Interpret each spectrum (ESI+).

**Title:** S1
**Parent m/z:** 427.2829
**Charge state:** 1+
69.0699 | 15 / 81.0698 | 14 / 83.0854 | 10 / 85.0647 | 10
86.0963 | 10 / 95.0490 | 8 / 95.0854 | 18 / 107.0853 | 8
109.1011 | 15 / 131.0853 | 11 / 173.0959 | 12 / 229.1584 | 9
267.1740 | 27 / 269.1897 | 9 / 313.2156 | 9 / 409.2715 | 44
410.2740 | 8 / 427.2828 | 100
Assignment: Neutral losses: H2O to 409.2715. By mass alone: 131.0853 C10H11+, 109.1011 C8H13+, 107.0853 C8H11+, 95.0854 C7H11+, 95.0490 C6H7O+, 86.0963 C5H12N+, 85.0647 C5H9O+, 83.0854 C6H11+, 81.0698 C6H9+, 69.0699 C5H9+. Retention time: 6.2 min.

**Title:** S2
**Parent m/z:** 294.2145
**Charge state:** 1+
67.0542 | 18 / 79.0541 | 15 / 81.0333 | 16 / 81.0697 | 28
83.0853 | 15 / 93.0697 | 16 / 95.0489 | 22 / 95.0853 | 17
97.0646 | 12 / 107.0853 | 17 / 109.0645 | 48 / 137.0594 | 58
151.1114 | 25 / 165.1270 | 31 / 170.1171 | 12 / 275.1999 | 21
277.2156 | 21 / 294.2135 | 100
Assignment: Tentative composition C18H29O3+. What was isolated is the M+1 isotope of that ion. Retention time: 6.3 min.

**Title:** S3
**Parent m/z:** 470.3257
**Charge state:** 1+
85.0646 | 3 / 97.0646 | 40 = C6H9O+ / 109.0645 | 16 = C7H9O+ / 113.0594 | 4
137.0594 | 6 = C8H9O2+ / 161.1320 | 3 / 165.1270 | 3 / 173.1320 | 13 = C13H17+
251.1789 | 3 / 269.1893 | 17 = C19H25O+ / 293.2104 | 8 = C18H29O3+ / 353.2464 | 16 = C24H33O2+
354.2498 | 3 / 381.2775 | 3 / 393.2779 | 6 = C27H37O2+ (loss of C2H7NO2) / 411.2883 | 7 = C27H39O3+ (loss of C2H5NO)
429.2984 | 100 = C27H41O4+ (loss of C2H3N) / 430.3018 | 19
Assignment: Tentative composition C29H44NO4+. Another ion of the same compound would help confirm this. Retention time: 6.3 min.

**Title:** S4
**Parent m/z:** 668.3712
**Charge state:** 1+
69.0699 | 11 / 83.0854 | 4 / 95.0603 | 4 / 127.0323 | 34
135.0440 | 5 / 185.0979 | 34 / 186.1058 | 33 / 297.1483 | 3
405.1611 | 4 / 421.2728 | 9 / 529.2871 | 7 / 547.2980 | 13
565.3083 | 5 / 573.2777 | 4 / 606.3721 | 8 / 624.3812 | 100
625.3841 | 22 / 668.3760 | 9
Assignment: Neutral losses: CO2 to 624.3812. By mass alone: 69.0699 C5H9+. Retention time: 6.3 min.

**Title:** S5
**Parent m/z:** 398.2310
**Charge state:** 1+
68.9971 | 11 = C3HO2+ / 81.0697 | 12 = C6H9+ / 84.0442 | 26 = C4H6NO+ / 102.0548 | 30 = C4H8NO2+
105.0697 | 11 = C8H9+ / 126.0183 | 19 = C5H4NO3+ / 152.0339 | 42 = C7H6NO3+ / 159.1165 | 16 = C12H15+
170.0444 | 44 = C7H8NO4+ / 173.1321 | 32 = C13H17+ / 188.0550 | 100 / 199.1479 | 10 = C15H19+
201.1635 | 17 = C15H21+ / 227.1790 | 14 = C17H23+ / 229.1946 | 40 = C17H25+ / 370.2374 | 10 = C23H32NO3+ (loss of CO)
380.2209 | 11 = C24H30NO3+ (loss of H2O) / 398.2321 | 22 = precursor
Assignment: Ion C24H32NO4+, likely [M+H]+ of C24H31NO4; structure open. Likely class: Pyrrolines. Retention time: 6.3 min.
Chance of each structure for C24H31NO4 [M+H]+: Altercrasin E, CC=CC1C=C2C=CC3CC(C)CCC3C2(C)C(=O)C12C(=O)NC(C(C)O)C2=O (0.15); CC=CC=CC1C=CC2CC(C)C=CC2C1(C)C(O)=C1C(=O)NC(C(C)O)C1=O (in silico) (0.10); none of these (0.75)

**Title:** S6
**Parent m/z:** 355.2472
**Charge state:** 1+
67.0542 | 37 = C5H7+ / 81.0697 | 58 = C6H9+ / 83.0853 | 22 = C6H11+ / 93.0697 | 30 = C7H9+
95.0853 | 56 = C7H11+ / 107.0853 | 32 = C8H11+ / 109.1010 | 42 = C8H13+ / 121.1009 | 51
123.1166 | 26 = C9H15+ / 135.1166 | 45 = C10H15+ / 147.1165 | 21 = C11H15+ / 149.1322 | 34 = C11H17+
245.2259 | 22 = C18H29+ / 259.2051 | 25 = C18H27O+ (loss of C2H8O4) / 263.2365 | 23 = C18H31O+ (loss of C2H4O4) / 277.2155 | 95 = C18H29O2+ (loss of C2H6O3)
313.1766 | 100 / 314.1801 | 33
Assignment: Ion C20H35O5+, likely [M+H]+ of C20H34O5; structure open. Retention time: 6.2 min.

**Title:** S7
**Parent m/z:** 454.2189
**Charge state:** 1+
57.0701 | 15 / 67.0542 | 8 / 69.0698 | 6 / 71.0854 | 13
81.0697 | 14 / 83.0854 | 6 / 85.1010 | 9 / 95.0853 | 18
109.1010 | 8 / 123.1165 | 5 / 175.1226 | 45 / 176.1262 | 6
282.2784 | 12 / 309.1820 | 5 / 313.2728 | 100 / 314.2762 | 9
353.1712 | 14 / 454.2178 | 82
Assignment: Ion formula C24H33NNaO6+; adduct and structure open. A better scan would help confirm this. Some main peaks are unassigned, so the spectrum may be mixed. Retention time: 6.3 min.

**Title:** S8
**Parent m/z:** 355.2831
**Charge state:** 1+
67.0542 | 45 = C5H7+ / 81.0697 | 72 = C6H9+ / 83.0854 | 27 = C6H11+ / 93.0697 | 33 = C7H9+
95.0853 | 70 = C7H11+ / 107.0853 | 36 = C8H11+ / 109.1010 | 50 = C8H13+ / 121.1009 | 53
123.1166 | 33 = C9H15+ / 133.1009 | 22 = C10H13+ / 135.1166 | 48 = C10H15+ / 147.1165 | 22 = C11H15+
149.1322 | 39 = C11H17+ / 245.2258 | 30 = C18H29+ / 259.2052 | 24 = C18H27O+ (loss of C3H12O3) / 263.2365 | 34 = C18H31O+ (loss of C3H8O3)
277.2156 | 100 = C18H29O2+ (loss of C3H10O2) / 314.1801 | 70
Assignment: Ion C21H39O4+, likely [M+H]+ of C21H38O4; structure open. Retention time: 6.2 min.

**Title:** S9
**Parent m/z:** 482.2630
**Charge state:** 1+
67.0543 | 4 = C5H7+ / 79.0541 | 4 / 81.0333 | 4 / 81.0698 | 9 = C6H9+
83.0854 | 6 = C6H11+ / 95.0490 | 7 = C6H7O+ / 95.0854 | 5 = C7H11+ / 107.0854 | 6 = C8H11+
109.0647 | 23 = C7H9O+ / 137.0596 | 50 = C8H9O2+ / 146.9816 | 5 = C2H5NaO4P+ / 147.1165 | 4 = C11H15+
165.1272 | 27 = C11H17O+ / 190.0626 | 5 / 275.2002 | 17 = C18H27O2+ / 293.2106 | 100 = C18H29O3+
294.2140 | 10 / 309.2975 | 10
Assignment: Tentative composition C23H42NNaO6P+. Another ion of the same compound would help confirm this. Retention time: 6.2 min.

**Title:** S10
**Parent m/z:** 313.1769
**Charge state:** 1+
57.0701 | 19 = C4H9+ / 67.0543 | 8 = C5H7+ / 69.0699 | 10 = C5H9+ / 71.0855 | 18 = C5H11+
81.0698 | 14 = C6H9+ / 83.0854 | 10 = C6H11+ / 85.1010 | 9 = C6H13+ / 86.0599 | 13
95.0854 | 19 = C7H11+ / 109.1010 | 10 = C8H13+ / 133.0646 | 10 = C9H9O+ / 146.0234 | 19
175.1114 | 7 = C12H15O+ / 227.1425 | 7 = C16H19O+ (loss of C2H7NaO2) / 294.2141 | 44 / 294.2784 | 13
295.2109 | 9 / 313.1768 | 100 = precursor
Assignment: Ion C18H26NaO3+, likely [M+Na]+ of C18H26O3; structure open. A better scan would help confirm this. Retention time: 6.3 min.

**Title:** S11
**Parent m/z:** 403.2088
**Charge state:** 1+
81.0697 | 4 = C6H9+ / 86.0599 | 10 / 88.0755 | 7 / 146.0809 | 16
187.0751 | 9 = C12H11O2+ / 189.0908 | 5 = C12H13O2+ / 196.0968 | 6 / 205.0856 | 34 = C12H13O3+
206.0891 | 8 / 254.1383 | 12 / 339.1924 | 6 = C20H28NaO3+ (loss of CH2O2 + H2O) / 344.2555 | 5
367.1872 | 100 / 368.1904 | 16 / 385.1977 | 88 = C21H30NaO5+ (loss of H2O) / 386.2007 | 14
386.3254 | 4 / 403.2079 | 29 = precursor
Assignment: Tentative composition C21H32NaO6+. Retention time: 6.3 min.

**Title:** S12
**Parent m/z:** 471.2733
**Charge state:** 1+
81.0697 | 7 = C6H9+ / 95.0489 | 9 = C6H7O+ / 97.0646 | 48 = C6H9O+ / 109.0646 | 40 = C7H9O+
137.0594 | 53 = C8H9O2+ / 149.0594 | 15 = C9H9O2+ / 165.1270 | 27 = C11H17O+ / 173.1320 | 15 = C13H17+
269.1894 | 18 = C19H25O+ / 275.1999 | 13 = C18H27O2+ / 293.2104 | 82 = C18H29O3+ / 294.2137 | 11
353.2464 | 17 = C24H33O2+ / 354.2495 | 7 / 393.2781 | 6 = C27H37O2+ (loss of CH2O4) / 411.2891 | 7
429.2986 | 100 / 430.3021 | 49
Assignment: Tentative composition C28H39O6+. A better scan would help confirm this. Retention time: 6.3 min.

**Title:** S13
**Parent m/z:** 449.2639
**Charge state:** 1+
67.0542 | 14 = C5H7+ / 102.0548 | 19 = C4H8NO2+ / 109.1009 | 20 = C8H13+ / 139.1115 | 29 = C9H15O+
146.0597 | 18 = C9H8NO+ / 164.0701 | 14 = C9H10NO2+ / 173.1171 | 28 = C9H17O3+ / 244.1327 | 29 = C15H18NO2+
277.1580 | 15 / 287.1995 | 19 = C19H27O2+ / 295.1685 | 22 / 313.1789 | 15 = C20H25O3+
393.0683 | 52 / 414.2261 | 21 = C24H32NO5+ (loss of H2O + NH3) / 431.3137 | 18 / 432.2373 | 100 = C24H34NO6+ (loss of NH3)
433.2403 | 16 / 449.2595 | 16 = precursor
Assignment: Tentative composition C24H37N2O6+. Retention time: 6.3 min.

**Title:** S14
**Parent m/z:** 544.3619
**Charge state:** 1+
57.0701 | 2 / 69.0698 | 11 = C5H9+ / 74.0235 | 13 = C2H4NO2+ / 81.0697 | 1
83.0854 | 3 / 88.0391 | 28 = C3H6NO2+ / 95.0854 | 1 / 116.0340 | 18 = C4H6NO3+
125.1324 | 1 / 134.0445 | 100 = C4H8NO4+ / 135.0486 | 2 / 163.0363 | 2
267.1743 | 1 / 269.1895 | 3 / 351.1923 | 7 / 393.3146 | 2
411.3236 | 2 / 544.3683 | 2 = precursor
Assignment: Tentative composition C32H50NO6+. A better scan would help confirm this. Retention time: 6.3 min.

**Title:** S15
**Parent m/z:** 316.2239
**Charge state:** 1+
57.0701 | 2 = C4H9+ / 60.0446 | 2 = C2H6NO+ / 70.0651 | 1 = C4H8N+ / 71.0855 | 1 = C5H11+
72.0443 | 14 = C3H6NO+ / 85.1011 | 1 = C6H13+ / 88.0755 | 3 = C4H10NO+ / 102.0911 | 1
106.0861 | 6 = C4H12NO2+ / 280.2634 | 1 / 298.2733 | 1 / 298.3100 | 1
316.2239 | 100 = precursor
Assignment: Tentatively the lipid FA 18:3;O amide (C18H31NO2, [M+Na]+). Another ion of the same compound would help confirm this. Retention time: 6.2 min.

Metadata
Species: Alternaria
MS platform: Q Exactive
Sample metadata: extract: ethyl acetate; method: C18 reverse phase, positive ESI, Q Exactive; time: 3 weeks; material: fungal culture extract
Title: Chemical and Genetic Fungal Diversity
Accession: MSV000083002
